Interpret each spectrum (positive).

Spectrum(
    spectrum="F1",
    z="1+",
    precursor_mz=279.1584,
    peaks=[(149.0231, 100, "C8H5O3+ (C8H18O lost)")]
)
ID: Likely formula C16H22O4 ([M+H]+, ion C16H23O4+). Likely class: Benzene and substituted derivatives. (p = 0.78). Eluted at 1018 s.
Structure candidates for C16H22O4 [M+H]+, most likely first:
Dibutyl phthalate, CCCCOC(=O)c1ccccc1C(=O)OCCCC (0.27)
Diisobutyl phthalate, CC(C)COC(=O)c1ccccc1C(=O)OCC(C)C (0.07)
Octyl hydrogen phthalate, CCCCCCCCOC(=O)c1ccccc1C(=O)O (0.06)
something else (0.60)

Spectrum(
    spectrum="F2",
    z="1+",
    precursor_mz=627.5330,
    peaks=[(91.0539, 19, "C7H7+"), (93.0694, 11, "C7H9+"), (95.0852, 33, "C7H11+"), (105.0696, 19, "C8H9+"), (109.1010, 19, "C8H13+"), (119.0854, 25, "C9H11+"), (123.1168, 10, "C9H15+"), (131.0854, 10, "C10H11+"), (133.1011, 17, "C10H13+"), (147.1167, 10, "C11H15+"), (203.1792, 22, "C15H23+"), (341.3047, 100, "C21H41O3+"), (395.3147, 10, "C24H43O4+"), (627.5345, 39, "C41H71O4+ precursor")]
)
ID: Ion formula probably C41H71O4+. Eluted at 1036 s.

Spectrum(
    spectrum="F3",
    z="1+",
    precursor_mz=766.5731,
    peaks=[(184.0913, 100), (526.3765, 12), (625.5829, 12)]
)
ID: Ion formula probably C44H81NO7P+. Some main peaks are unassigned, so the spectrum may be mixed. Eluted at 1192 s.

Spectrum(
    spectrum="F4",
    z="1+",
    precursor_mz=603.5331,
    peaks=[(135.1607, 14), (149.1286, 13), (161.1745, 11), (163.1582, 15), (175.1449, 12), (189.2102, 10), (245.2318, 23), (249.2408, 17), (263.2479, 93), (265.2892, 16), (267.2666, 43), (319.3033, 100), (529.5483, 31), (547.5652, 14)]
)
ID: Ion formula probably C39H71O4+. Some main peaks are unassigned, so the spectrum may be mixed. Eluted at 1042 s.

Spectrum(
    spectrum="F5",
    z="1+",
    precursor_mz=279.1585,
    peaks=[(149.0233, 100, "C8H5O3+ (C8H18O lost)")]
)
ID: Likely formula C16H22O4 ([M+H]+, ion C16H23O4+). Likely class: Benzene and substituted derivatives. (p = 0.77). Eluted at 1008 s.
Structure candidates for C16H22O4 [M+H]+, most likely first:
Dibutyl phthalate, CCCCOC(=O)c1ccccc1C(=O)OCCCC (0.29)
Diisobutyl phthalate, CC(C)COC(=O)c1ccccc1C(=O)OCC(C)C (0.08)
Octyl hydrogen phthalate, CCCCCCCCOC(=O)c1ccccc1C(=O)O (0.06)
something else (0.57)

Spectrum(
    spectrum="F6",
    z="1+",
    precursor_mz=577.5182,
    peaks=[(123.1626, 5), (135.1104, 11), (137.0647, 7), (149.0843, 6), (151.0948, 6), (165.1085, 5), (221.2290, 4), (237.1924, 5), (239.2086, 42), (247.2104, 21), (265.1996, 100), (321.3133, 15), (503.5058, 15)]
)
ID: Composition C37H69O4+; not identified further. This scan alone may not settle the call. Some main peaks are unassigned, so the spectrum may be mixed. Eluted at 1010 s.

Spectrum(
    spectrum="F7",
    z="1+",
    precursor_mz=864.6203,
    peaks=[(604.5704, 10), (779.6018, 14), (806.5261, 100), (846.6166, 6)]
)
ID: Ion formula probably C46H90NO11S+. This scan alone may not settle the call. Some main peaks are unassigned, so the spectrum may be mixed. Eluted at 1041 s.

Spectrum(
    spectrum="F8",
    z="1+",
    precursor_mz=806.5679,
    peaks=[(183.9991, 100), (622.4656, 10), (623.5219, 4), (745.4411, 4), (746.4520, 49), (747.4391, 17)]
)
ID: Ion formula probably C46H81NO8P+. This scan alone may not settle the call. Eluted at 1085 s.

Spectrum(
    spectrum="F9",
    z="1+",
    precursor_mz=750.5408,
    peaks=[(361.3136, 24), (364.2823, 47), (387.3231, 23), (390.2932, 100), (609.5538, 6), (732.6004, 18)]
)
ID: Composition C43H77NO7P+; not identified further. This scan alone may not settle the call. Eluted at 1218 s.

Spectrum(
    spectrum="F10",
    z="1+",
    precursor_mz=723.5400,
    peaks=[(146.9818, 12, "C2H5NaO4P+"), (540.4753, 100), (664.4683, 41, "C36H68NNaO6P+ (C3H9N lost)")]
)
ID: A weak lead: SM 34:2;O2, C39H77N2O6P, [M+Na]+. (p = 0.55). Eluted at 1004 s.

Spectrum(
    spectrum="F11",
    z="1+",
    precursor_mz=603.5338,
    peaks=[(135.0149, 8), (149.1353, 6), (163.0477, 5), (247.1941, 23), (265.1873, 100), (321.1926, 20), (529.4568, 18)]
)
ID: Composition C39H71O4+; not identified further. This scan alone may not settle the call. Some main peaks are unassigned, so the spectrum may be mixed. Eluted at 1024 s.

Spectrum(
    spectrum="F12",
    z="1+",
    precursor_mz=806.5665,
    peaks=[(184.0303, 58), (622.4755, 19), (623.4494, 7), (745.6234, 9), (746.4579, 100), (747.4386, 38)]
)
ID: Ion formula probably C46H81NO8P+. This scan alone may not settle the call. Some main peaks are unassigned, so the spectrum may be mixed. Eluted at 1065 s.

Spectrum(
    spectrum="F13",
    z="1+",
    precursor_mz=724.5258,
    peaks=[(361.2948, 28), (364.2968, 100, "C19H43NO3P+"), (706.5840, 12)]
)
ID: Ion formula probably C41H75NO7P+. This scan alone may not settle the call. (p = 0.71). Eluted at 1222 s.

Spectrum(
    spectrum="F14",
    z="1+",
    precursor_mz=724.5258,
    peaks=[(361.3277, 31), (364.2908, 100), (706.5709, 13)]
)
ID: Ion formula probably C41H75NO7P+. This scan alone may not settle the call. Eluted at 1212 s.

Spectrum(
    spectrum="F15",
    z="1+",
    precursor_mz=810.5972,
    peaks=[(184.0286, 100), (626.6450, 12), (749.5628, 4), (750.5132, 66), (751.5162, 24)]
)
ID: Ion formula probably C46H85NO8P+. Eluted at 1257 s.

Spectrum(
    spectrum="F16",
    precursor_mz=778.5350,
    peaks=[(146.9818, 52, "C2H5NaO4P+"), (184.0733, 10), (573.4876, 28, "C37H65O4+"), (595.4695, 100), (719.4625, 51, "C39H69NaO8P+ (C3H9N lost)"), (778.5349, 27, "C42H78NNaO8P+ precursor")]
)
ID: Ion formula probably C42H78NNaO8P+. Likely class: Glycerophospholipids. (p = 0.51). Eluted at 1072 s.

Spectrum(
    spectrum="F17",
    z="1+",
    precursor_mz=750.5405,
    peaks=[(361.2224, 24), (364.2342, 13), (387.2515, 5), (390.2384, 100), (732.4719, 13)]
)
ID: Ion formula probably C43H77NO7P+. This scan alone may not settle the call. Eluted at 1227 s.

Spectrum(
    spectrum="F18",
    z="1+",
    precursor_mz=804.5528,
    peaks=[(184.0277, 100, "C8H9O3P+•"), (744.5065, 22, "C44H73O7P+•"), (745.5060, 13, "C43H72NO7P+•")]
)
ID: A weak lead: PC 38:7, C46H78NO8P, [M+H]+. This scan alone may not settle the call. (p = 0.66). Eluted at 1005 s.

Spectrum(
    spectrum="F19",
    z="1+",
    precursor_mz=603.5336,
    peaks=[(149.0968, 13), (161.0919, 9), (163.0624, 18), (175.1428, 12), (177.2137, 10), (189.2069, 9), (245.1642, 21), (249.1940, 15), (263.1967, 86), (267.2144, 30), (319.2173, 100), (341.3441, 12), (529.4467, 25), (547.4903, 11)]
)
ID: Ion formula probably C39H71O4+. Some main peaks are unassigned, so the spectrum may be mixed. Eluted at 1050 s.

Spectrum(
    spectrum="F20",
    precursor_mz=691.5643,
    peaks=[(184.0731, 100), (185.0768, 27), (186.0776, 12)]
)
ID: Reads as inorganic or metal-containing ion. This scan alone may not settle the call. (p = 0.69). Eluted at 1032 s.

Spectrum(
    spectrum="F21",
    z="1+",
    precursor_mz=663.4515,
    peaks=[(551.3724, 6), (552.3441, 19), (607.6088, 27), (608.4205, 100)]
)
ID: Composition C42H64O4P+; not identified further. This scan alone may not settle the call. Eluted at 1270 s.

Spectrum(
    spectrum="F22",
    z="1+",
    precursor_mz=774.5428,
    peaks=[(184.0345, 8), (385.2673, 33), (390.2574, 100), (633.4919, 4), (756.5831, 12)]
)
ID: Composition C45H77NO7P+; not identified further. This scan alone may not settle the call. Eluted at 1195 s.

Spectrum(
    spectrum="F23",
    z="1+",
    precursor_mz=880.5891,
    peaks=[(184.0732, 100, "C5H15NO4P+"), (202.9765, 6), (336.2095, 6), (460.5568, 6), (475.8241, 8), (518.3742, 6), (526.3273, 11), (531.2283, 6), (589.0612, 6), (646.9642, 7), (678.0734, 8), (697.5291, 11, "C44H74O4P+ (CH13NO9 lost)"), (701.5236, 8, "C43H74O5P+ (C2H13NO8 lost)"), (725.4349, 6)]
)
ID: Ion formula probably C45H87NO13P+. This scan alone may not settle the call. (p = 0.69). Eluted at 1044 s.

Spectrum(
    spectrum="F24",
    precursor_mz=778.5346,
    peaks=[(146.9818, 57, "C2H5NaO4P+"), (184.0733, 5), (573.4879, 30, "C37H65O4+"), (595.4698, 100), (719.4629, 47, "C39H69NaO8P+ (C3H9N lost)"), (778.5353, 23, "C42H78NNaO8P+ precursor")]
)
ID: Ion formula probably C42H78NNaO8P+. Likely class: Glycerophospholipids. (p = 0.51). Eluted at 1058 s.

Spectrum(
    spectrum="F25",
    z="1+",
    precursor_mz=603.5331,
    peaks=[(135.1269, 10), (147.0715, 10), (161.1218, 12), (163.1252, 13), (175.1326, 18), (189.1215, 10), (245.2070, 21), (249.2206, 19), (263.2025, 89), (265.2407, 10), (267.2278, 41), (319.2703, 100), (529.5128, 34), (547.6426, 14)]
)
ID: Ion formula probably C39H71O4+. This scan alone may not settle the call. Eluted at 1278 s.

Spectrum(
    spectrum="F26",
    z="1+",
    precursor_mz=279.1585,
    peaks=[(149.0232, 100, "C8H5O3+ (C8H18O lost)")]
)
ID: Likely formula C16H22O4 ([M+H]+, ion C16H23O4+). Likely class: Benzene and substituted derivatives. (p = 0.77). Eluted at 1072 s.
Structure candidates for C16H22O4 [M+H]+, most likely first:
Dibutyl phthalate, CCCCOC(=O)c1ccccc1C(=O)OCCCC (0.27)
Diisobutyl phthalate, CC(C)COC(=O)c1ccccc1C(=O)OCC(C)C (0.06)
Octyl hydrogen phthalate, CCCCCCCCOC(=O)c1ccccc1C(=O)O (0.05)
something else (0.62)

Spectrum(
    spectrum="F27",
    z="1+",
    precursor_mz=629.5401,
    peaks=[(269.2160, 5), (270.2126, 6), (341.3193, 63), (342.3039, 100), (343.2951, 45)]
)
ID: Ion formula probably C41H71O4+. What was isolated is the M+2 isotope of that ion. Eluted at 1034 s.

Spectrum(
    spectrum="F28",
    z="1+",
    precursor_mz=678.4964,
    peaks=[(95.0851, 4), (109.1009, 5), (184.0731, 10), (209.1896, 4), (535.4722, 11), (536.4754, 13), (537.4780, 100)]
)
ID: Ion formula probably C36H71NO8P+. What was isolated is the M+2 isotope of that ion. (p = 0.69). Eluted at 1089 s.

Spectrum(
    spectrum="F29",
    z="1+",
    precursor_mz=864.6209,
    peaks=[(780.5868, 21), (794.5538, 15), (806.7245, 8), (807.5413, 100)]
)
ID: Ion formula probably C46H90NO11S+. This scan alone may not settle the call. Some main peaks are unassigned, so the spectrum may be mixed. Eluted at 1051 s.

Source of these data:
MS platform: LTQ Velos ETD
Sample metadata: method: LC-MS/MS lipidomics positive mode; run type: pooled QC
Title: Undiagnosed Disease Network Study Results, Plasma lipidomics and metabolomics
